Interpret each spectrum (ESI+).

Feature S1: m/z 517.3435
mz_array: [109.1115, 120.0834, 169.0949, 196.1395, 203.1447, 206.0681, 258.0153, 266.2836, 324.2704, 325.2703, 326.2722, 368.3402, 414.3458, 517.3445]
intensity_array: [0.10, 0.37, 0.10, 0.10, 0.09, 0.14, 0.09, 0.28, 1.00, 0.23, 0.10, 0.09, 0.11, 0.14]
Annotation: Ion C30H49N2O3S+, likely [M+H]+ of C30H48N2O3S; structure open. Likely class: Carboxylic acids and derivatives. A better scan would help confirm this. Elutes at 9.6 min.
Structure candidates for C30H48N2O3S [M+H]+, most likely first: CCCCCC=CCC=CCCCCCCCCNC(CS)C(=O)NC(Cc1ccccc1)C(=O)O (in silico): 0.13; O=C(O)C(Cc1ccccc1)NC(=O)C1CSC2(CCCCCCCCCCCCCCCCC2)N1 (in silico): 0.04; other: 0.83

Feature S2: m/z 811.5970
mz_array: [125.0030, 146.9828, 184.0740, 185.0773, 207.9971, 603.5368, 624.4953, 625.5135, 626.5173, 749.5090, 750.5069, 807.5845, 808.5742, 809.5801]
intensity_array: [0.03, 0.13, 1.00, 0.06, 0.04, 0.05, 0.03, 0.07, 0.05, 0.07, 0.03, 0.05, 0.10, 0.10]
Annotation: A weak lead: PC 38:4, C46H84NO8P, [M+H]+. The selected precursor is its M+1 isotope peak. Elutes at 11.2 min.

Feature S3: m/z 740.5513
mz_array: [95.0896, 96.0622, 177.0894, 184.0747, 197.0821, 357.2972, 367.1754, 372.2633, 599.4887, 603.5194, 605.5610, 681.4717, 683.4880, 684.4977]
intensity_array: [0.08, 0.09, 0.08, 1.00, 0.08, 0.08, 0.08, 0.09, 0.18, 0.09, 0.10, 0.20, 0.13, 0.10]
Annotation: A weak lead: PC O-34:4, C42H78NO7P, [M+H]+. A better scan would help confirm this. Elutes at 12.2 min.

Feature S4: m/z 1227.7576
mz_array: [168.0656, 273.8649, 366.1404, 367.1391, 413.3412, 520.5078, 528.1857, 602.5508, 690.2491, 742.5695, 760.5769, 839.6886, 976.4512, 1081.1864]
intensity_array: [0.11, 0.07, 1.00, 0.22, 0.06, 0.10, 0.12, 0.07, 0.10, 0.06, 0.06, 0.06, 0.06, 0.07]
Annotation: Ion C60H111N2O23+, likely [M+H]+ of C60H110N2O23; structure open. Likely class: Sphingolipids. Elutes at 13.3 min.
Structure candidates for C60H110N2O23 [M+H]+, most likely first: Gb4Cer d18:1/16:0, CCCCCCCCCCCCCC=CC(O)C(COC1OC(CO)C(OC2OC(CO)C(OC3OC(CO)C(O)C(OC4OC(CO)C(O)C(O)C4NC(C)=O)C3O)C(O)C2O)C(O)C1O)NC(=O)CCCCCCCCCCCCCCC: 0.09; GA1 d18:1/16:0, CCCCCCCCCCCCCC=CC(O)C(COC1OC(CO)C(OC2OC(CO)C(OC3OC(CO)C(O)C(OC4OC(CO)C(O)C(O)C4O)C3NC(C)=O)C(O)C2O)C(O)C1O)NC(=O)CCCCCCCCCCCCCCC: 0.07; GA1 d20:0/14:1, CCCCC=CCCCCCCCC(=O)NC(COC1OC(CO)C(OC2OC(CO)C(OC3OC(CO)C(O)C(OC4OC(CO)C(O)C(O)C4O)C3NC(C)=O)C(O)C2O)C(O)C1O)C(O)CCCCCCCCCCCCCCCCC: 0.06; GA1 d18:0/28:5, CCCCCCC=CCCCCCCCC(=O)NC(COC1OC(CO)C(OC2OC(CO)C(OC3OC(CO)C(O)C(OC4OC(CO)C(O)C(O)C4O)C3NC(C)=O)C(O)C2O)C(O)C1O)C(O)CCCCCCCCCCCCCCC: 0.06; GA1 d18:0/32:6, CCCCCCCCCC=CCCCCC(=O)NC(COC1OC(CO)C(OC2OC(CO)C(OC3OC(CO)C(O)C(OC4OC(CO)C(O)C(O)C4O)C3NC(C)=O)C(O)C2O)C(O)C1O)C(O)CCCCCCCCCCCCCCC: 0.05; other: 0.67

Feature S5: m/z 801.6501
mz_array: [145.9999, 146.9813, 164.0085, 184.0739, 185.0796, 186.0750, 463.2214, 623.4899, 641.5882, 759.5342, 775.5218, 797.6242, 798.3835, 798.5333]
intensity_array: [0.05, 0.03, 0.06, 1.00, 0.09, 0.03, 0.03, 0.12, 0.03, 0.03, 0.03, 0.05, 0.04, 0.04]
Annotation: Ion formula probably C45H90N2O7P+. Elutes at 12.4 min.

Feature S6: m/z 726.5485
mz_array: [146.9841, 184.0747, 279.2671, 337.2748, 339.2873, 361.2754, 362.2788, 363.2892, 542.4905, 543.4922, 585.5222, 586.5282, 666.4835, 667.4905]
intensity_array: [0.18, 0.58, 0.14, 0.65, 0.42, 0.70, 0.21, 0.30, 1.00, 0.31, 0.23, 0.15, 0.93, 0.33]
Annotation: Ion formula probably C41H77NO7P+. A better scan would help confirm this. Elutes at 9.5 min.

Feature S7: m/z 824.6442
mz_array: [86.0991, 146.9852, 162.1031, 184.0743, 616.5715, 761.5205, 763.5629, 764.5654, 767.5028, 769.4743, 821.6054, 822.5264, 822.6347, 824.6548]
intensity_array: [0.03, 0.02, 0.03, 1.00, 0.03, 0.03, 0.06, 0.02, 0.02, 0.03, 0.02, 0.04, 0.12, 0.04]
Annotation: Ion C48H91NO7P+, likely [M+H]+ of C48H90NO7P; structure open. Elutes at 13.1 min.

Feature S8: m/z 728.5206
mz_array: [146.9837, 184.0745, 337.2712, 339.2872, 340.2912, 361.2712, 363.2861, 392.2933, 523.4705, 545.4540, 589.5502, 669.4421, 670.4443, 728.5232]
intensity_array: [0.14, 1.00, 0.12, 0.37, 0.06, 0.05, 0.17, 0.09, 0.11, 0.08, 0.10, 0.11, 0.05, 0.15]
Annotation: Ion C40H75NO8P+, likely [M+H]+ of C40H74NO8P; structure open. Likely class: Glycerophospholipids. Elutes at 10.3 min.

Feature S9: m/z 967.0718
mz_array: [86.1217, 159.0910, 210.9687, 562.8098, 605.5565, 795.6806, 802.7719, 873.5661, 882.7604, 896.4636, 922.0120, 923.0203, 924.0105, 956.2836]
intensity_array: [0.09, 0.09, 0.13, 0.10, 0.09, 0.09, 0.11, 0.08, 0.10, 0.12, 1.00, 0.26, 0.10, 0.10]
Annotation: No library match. No formula scored well. Losses from the precursor: C2H7N to 922.0120. Elutes at 13.6 min.

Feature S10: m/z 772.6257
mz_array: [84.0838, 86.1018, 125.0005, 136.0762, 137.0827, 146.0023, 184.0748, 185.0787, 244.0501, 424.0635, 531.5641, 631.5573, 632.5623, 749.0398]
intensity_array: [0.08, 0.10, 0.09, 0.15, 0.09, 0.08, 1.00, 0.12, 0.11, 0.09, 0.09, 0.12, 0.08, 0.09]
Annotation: Likely the lipid PC O-36:2 (C44H86NO7P, [M+H]+). A better scan would help confirm this. Elutes at 13.5 min.

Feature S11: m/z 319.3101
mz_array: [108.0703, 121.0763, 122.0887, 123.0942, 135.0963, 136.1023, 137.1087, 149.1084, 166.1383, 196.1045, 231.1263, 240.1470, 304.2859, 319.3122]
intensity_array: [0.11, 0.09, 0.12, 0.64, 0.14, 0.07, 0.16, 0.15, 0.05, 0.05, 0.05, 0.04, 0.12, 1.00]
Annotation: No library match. No formula scored well. By mass alone: 137.1087 C8H13N2+. Elutes at 10.6 min.

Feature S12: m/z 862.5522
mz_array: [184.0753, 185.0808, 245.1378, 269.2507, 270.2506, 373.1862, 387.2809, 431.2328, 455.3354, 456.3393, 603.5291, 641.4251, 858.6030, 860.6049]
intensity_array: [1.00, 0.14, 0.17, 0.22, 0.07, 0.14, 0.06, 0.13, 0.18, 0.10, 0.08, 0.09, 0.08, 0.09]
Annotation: Ion formula probably C46H82NNaO10P+. Another ion of the same compound would help confirm this. Elutes at 9.6 min.

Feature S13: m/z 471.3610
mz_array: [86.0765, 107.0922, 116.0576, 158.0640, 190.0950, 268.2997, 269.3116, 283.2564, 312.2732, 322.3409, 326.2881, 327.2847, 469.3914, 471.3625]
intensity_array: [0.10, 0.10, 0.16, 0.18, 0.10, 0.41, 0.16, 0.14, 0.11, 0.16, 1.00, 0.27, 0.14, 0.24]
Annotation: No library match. Candidate ion formulas, none certain: C26H51N2O3S+ 0.20. Elutes at 10.0 min.

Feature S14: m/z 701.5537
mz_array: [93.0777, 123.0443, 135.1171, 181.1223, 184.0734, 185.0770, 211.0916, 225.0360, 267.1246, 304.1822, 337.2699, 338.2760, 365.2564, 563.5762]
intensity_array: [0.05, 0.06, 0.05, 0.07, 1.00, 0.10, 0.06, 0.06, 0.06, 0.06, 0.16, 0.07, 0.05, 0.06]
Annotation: Ion formula probably C39H78N2O6P+. Elutes at 12.7 min.

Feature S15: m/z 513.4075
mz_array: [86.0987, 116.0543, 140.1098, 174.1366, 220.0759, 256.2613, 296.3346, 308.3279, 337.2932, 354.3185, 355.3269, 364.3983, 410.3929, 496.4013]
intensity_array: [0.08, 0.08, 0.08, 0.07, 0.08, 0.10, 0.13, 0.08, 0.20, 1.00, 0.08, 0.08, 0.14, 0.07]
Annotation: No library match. Candidate ion formulas, none certain: C29H57N2O3S+ 0.11. Elutes at 10.9 min.

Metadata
Species: Homo sapiens
Instrument: maXis
Preparation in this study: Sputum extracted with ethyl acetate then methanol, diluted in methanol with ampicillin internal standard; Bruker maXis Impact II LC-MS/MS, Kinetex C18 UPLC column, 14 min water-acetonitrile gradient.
Sample: material: sputum; extract: ethyl acetate and methanol; clinical group: cystic fibrosis; method: Bruker maXis Impact II, C18 reversed-phase LC-MS/MS
Project: Longitudinal CF Sputum Samples
Tags: Cystic Fibrosis
MassIVE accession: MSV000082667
